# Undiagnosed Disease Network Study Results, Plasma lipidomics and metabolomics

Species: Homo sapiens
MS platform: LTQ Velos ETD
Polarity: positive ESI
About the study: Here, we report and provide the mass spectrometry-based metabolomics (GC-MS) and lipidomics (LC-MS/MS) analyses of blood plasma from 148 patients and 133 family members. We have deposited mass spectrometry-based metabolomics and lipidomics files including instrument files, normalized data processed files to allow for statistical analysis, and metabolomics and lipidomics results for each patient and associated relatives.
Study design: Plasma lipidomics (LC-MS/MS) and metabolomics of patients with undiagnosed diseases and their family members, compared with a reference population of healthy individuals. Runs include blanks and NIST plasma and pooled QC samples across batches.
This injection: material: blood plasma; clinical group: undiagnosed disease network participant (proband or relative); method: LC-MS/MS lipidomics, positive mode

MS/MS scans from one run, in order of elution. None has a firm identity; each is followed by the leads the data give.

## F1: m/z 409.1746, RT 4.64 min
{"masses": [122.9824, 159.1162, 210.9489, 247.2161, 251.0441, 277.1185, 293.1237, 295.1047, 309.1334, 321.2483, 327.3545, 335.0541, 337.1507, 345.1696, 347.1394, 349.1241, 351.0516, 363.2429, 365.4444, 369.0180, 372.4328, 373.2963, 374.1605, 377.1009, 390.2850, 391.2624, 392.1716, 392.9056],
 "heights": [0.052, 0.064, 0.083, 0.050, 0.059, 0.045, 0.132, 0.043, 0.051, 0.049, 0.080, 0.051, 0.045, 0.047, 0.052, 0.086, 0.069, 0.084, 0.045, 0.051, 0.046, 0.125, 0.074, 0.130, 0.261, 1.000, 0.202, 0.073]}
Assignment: Tentative composition C23H25N2O5+. Some main peaks are unassigned, so the spectrum may be mixed.

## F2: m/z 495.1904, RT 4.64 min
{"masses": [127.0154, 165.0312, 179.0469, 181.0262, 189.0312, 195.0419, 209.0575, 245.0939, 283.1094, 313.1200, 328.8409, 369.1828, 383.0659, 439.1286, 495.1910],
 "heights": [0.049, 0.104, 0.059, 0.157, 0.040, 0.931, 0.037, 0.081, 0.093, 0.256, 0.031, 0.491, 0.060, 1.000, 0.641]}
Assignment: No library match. Ranked ion formulas (unconfirmed): C21H37O9P2+ 0.65. The first would be C21H36O9P2 as [M+H]+. Under C21H37O9P2+: assigned ions: 439.1286 C17H29O9P2+, 383.0659 C13H21O9P2+, 369.1828 C19H30O5P+, 313.1200 C15H22O5P+, 283.1094 C14H20O4P+, 245.0939 C11H18O4P+, 195.0419 C6H12O5P+, 181.0262 C5H10O5P+, 179.0469 C6H12O4P+, 165.0312 C5H10O4P+, 127.0154 C2H8O4P+. Losses from the precursor: C4H8 to 439.1286.

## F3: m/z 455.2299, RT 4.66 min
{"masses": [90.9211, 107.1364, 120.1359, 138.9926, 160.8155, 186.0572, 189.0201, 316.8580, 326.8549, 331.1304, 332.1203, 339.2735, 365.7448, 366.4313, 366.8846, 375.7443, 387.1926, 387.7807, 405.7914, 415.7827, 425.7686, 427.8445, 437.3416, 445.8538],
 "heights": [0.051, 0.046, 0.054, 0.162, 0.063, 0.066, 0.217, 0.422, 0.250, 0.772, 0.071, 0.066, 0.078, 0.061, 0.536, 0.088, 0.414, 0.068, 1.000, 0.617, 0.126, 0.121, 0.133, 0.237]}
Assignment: Tentative composition C25H27N8O+. A better scan would help confirm this. Some main peaks are unassigned, so the spectrum may be mixed.

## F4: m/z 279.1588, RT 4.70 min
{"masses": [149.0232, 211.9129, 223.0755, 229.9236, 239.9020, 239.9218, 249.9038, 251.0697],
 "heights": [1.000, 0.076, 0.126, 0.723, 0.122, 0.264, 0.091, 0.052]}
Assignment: [M+H]+ of C16H22O4; probably Dibutyl phthalate, CCCCOC(=O)c1ccccc1C(=O)OCCCC or a near isomer. Some main peaks are unassigned, so the spectrum may be mixed.

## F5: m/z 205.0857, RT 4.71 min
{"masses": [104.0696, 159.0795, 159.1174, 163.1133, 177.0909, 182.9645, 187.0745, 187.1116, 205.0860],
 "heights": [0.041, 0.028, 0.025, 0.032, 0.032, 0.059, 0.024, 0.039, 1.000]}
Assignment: Tentative composition C12H13O3+.

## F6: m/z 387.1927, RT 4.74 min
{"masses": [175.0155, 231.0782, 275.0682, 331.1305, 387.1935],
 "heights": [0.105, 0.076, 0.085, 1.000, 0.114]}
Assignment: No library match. Ranked ion formulas (unconfirmed): C19H32O6P+ 0.23. Losses from the precursor: C4H8 to 331.1305.

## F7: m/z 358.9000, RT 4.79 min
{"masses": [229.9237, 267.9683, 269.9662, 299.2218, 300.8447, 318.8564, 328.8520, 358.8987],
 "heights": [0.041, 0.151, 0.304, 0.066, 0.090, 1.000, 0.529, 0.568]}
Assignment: Likely inorganic or metal-containing ion.

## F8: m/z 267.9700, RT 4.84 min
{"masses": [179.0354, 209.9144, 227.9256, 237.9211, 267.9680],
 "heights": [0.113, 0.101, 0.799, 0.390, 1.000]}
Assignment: Likely inorganic or metal-containing ion.
